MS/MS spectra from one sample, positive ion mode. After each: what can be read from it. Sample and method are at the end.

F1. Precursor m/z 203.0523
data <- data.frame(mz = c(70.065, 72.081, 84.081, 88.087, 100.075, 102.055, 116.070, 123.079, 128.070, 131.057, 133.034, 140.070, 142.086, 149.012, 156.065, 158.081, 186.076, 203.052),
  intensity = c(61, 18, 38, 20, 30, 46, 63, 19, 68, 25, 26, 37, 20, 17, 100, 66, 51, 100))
Unassigned. Retention 0.3 min.

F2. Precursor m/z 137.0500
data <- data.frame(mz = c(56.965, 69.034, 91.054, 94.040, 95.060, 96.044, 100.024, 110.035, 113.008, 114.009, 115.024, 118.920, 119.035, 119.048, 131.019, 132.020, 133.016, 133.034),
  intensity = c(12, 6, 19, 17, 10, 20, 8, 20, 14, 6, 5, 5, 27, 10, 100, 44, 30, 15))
No annotation. Retention 0.3 min.

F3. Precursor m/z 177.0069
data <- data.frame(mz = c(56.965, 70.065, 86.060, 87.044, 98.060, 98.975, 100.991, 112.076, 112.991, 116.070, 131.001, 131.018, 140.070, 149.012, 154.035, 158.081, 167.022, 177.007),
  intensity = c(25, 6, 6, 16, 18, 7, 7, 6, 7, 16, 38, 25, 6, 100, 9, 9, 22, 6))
Likely calcium adduct ion: CaC4H9O5+. Retention 0.3 min.

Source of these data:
Species: Mus musculus
MS platform: Q Exactive
Preparation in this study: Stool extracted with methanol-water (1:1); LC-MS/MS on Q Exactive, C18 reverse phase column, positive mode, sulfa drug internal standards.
Treatment: MV
Time: pre sleep deprivation
Extract: methanol-water (1:1)
Strain: C57BL/6N
Material: stool
Sleep: ad libitum
Latitude and longitude as deposited: 42.06 N, 87.67 W
Method: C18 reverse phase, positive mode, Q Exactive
Title: ONR Primary - Stool
